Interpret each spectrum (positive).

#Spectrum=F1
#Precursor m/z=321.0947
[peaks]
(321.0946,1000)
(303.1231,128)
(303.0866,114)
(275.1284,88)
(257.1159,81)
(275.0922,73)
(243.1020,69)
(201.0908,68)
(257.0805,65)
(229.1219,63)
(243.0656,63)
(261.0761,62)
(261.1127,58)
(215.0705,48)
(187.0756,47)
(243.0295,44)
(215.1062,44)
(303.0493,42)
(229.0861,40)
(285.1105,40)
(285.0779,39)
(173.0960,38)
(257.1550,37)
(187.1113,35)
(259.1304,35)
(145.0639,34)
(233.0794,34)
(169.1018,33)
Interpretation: Precursor loses C6H8O6 to 145.0639. Observed at 4.2 min.

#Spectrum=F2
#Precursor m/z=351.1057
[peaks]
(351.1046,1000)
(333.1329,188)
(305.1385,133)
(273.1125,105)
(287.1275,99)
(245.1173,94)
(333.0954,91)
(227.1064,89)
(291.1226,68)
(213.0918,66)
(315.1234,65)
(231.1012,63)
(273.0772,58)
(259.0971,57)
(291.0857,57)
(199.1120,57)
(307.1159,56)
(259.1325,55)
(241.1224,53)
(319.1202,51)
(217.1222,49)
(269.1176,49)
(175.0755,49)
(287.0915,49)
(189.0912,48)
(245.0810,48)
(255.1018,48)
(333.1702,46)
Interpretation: Precursor loses H2O to 333.0954, CO2 to 307.1159, C2H4O2 to 291.0857. Observed at 5.0 min.

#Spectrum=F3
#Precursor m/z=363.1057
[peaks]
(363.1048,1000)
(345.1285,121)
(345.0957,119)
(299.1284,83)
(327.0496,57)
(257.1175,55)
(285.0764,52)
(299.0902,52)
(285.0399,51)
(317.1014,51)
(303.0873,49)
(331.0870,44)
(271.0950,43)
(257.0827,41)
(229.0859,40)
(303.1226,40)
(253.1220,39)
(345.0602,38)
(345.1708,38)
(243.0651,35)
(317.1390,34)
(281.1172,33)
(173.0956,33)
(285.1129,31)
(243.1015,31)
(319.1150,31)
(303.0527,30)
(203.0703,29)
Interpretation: Precursor loses H2O to 345.0957, CO2 to 319.1150, CH2O2 to 317.1014, CH2O2 + H2O to 299.0902. Best ion formula, uncertain: C16H20NaO8+. Another ion of the same compound would help confirm this. Observed at 4.4 min.

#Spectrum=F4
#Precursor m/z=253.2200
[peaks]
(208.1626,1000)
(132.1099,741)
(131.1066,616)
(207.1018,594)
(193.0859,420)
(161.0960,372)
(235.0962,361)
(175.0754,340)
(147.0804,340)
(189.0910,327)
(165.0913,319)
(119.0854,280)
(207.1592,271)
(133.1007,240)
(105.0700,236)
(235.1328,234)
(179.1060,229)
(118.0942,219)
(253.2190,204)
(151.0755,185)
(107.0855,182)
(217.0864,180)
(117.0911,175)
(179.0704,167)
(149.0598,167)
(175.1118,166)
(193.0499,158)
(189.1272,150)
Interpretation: Precursor loses C2H7N to 208.1626. Ion formula C12H30NO4+; adduct and structure open. What was isolated is the M+1 isotope of that ion. Observed at 4.5 min.

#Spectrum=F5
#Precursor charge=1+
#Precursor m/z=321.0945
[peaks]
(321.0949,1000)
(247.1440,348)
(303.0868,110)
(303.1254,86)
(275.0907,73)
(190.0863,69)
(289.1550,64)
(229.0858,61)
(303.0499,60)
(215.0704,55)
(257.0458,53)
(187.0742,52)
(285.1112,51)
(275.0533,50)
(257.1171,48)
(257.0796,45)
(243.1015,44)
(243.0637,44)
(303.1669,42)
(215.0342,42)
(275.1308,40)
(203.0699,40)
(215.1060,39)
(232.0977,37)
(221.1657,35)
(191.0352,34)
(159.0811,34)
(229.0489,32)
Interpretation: Precursor loses C2H6O to 275.0533, CH2O2 + H2O to 257.0796. Observed at 3.5 min.

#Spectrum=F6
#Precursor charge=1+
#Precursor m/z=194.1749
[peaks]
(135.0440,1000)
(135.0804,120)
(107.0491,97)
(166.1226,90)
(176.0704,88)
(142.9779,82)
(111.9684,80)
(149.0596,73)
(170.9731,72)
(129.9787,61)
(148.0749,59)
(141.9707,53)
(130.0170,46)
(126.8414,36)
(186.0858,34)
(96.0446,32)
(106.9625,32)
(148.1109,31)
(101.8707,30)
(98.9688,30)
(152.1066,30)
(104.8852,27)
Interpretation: Not annotated. Observed at 3.1 min.

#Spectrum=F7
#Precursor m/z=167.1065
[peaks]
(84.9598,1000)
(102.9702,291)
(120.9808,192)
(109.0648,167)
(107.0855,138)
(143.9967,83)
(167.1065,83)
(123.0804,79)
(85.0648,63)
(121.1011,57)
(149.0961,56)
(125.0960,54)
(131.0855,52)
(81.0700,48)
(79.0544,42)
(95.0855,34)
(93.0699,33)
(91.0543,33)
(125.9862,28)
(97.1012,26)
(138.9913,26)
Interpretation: Precursor loses C2H4O2 to 107.0855. Ion C10H15O2+, likely [M+H]+ of C10H14O2; structure open. Much of the strong signal is not assigned to this ion. Observed at 4.1 min.

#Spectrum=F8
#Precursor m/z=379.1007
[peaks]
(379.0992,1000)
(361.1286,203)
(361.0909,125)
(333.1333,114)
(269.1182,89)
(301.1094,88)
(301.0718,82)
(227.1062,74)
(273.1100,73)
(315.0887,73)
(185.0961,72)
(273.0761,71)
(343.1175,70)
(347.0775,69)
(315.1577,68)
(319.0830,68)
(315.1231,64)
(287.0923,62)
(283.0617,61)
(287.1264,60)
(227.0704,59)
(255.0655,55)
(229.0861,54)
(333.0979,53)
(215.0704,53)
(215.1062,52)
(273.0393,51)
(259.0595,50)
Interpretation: Precursor loses H2O to 361.0909. Observed at 4.1 min.

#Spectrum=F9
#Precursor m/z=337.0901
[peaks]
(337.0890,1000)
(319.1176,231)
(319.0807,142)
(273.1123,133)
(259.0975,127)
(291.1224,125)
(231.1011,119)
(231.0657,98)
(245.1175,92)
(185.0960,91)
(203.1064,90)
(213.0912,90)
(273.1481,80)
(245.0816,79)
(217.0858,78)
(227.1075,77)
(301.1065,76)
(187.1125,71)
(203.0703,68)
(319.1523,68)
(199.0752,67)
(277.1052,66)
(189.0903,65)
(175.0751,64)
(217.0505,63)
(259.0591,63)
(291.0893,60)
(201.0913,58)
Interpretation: Precursor loses H2O to 319.0807. Observed at 3.8 min.

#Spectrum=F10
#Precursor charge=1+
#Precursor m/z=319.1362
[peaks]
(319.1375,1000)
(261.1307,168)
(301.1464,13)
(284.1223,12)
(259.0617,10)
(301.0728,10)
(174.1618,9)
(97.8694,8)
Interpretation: Best ion formula, uncertain: C12H24NaO8+. Observed at 3.0 min.

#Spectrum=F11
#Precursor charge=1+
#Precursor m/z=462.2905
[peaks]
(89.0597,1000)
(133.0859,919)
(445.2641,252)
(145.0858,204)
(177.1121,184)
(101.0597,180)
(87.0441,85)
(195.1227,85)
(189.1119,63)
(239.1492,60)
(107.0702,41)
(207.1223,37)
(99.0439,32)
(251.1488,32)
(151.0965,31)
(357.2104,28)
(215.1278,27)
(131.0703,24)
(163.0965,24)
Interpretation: Precursor loses NH3 to 445.2641. [M+NH4]+ of C19H40O11; a weak lead is OCCOCCOCCOCCOCCOCCOCCOCCOCCOCO or something close to it. Observed at 3.6 min.
Candidates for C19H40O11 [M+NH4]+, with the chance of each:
OCCOCCOCCOCCOCCOCCOCCOCCOCC(O)CO (in silico): 8%
OCCOCCOCCOCCOCCOCCOCCOCCOCCOCO: 3%
other: 89%

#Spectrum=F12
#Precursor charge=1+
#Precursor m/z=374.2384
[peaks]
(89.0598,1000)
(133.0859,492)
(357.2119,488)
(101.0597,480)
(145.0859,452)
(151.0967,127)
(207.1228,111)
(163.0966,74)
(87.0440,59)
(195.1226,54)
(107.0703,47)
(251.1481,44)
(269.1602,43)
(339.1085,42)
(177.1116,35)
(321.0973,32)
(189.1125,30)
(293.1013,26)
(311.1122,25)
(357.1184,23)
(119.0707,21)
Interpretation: Precursor loses NH3 to 357.2119. [M+NH4]+ of C15H32O9; a weak lead is 1,3-bis[2-[2-(2-hydroxyethoxy)ethoxy]ethoxy]propan-2-ol, OCCOCCOCCOCC(O)COCCOCCOCCO or something close to it. Observed at 3.0 min.
Candidates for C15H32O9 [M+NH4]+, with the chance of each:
1,3-bis[2-[2-(2-hydroxyethoxy)ethoxy]ethoxy]propan-2-ol, OCCOCCOCCOCC(O)COCCOCCOCCO: 32%
OCCOCCOCC(COCCOCCO)OCCOCCO: 7%
OCCOCCOCCOCCOCCOCCOCC(O)CO: 4%
other: 57%

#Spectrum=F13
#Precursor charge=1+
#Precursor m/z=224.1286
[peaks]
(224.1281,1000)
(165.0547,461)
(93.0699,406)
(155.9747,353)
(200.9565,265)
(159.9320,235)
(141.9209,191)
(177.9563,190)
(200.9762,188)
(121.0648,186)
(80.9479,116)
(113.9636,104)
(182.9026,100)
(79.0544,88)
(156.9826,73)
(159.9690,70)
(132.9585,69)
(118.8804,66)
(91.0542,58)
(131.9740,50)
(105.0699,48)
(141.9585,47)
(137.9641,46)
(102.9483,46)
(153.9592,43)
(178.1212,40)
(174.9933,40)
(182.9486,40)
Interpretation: Precursor loses C3H9N to 165.0547. Best ion formula, uncertain: C12H18NO3+. Observed at 0.7 min.

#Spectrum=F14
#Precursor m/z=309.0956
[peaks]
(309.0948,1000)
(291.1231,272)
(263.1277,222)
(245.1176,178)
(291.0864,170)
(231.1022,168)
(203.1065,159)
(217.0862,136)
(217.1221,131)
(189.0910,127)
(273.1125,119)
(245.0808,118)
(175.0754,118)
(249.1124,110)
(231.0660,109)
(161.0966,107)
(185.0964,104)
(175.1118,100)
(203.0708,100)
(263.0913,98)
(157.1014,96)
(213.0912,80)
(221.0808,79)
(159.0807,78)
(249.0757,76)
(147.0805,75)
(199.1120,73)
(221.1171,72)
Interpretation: Precursor loses H2O to 291.0864, CH2O2 to 263.0913, C2H4O2 to 249.0757, CH2O2 + H2O to 245.0808. By mass alone: 157.1014 C12H13+. Observed at 4.3 min.

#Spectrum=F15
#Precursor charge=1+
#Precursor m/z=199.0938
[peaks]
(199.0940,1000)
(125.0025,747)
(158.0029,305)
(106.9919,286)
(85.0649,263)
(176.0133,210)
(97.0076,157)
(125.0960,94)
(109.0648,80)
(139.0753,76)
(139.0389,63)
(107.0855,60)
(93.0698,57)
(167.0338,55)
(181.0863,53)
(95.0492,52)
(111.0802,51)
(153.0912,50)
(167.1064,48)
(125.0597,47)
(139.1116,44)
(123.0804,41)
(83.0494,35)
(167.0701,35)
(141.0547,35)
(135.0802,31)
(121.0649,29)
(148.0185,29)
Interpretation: By mass alone: 139.0389 C7H7O3+, 125.0597 C7H9O2+, 85.0649 C5H9O+. Observed at 4.3 min.

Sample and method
Source given for the study: environmental samples
MS platform: Q Exactive
Study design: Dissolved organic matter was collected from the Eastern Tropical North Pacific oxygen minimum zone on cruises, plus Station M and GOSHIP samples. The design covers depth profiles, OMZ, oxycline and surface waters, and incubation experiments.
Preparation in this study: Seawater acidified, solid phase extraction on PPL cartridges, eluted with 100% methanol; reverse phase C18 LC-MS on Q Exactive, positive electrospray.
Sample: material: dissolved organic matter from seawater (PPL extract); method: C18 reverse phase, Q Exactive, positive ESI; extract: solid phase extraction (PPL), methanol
Study: Lab ETNP 2017 and 2018
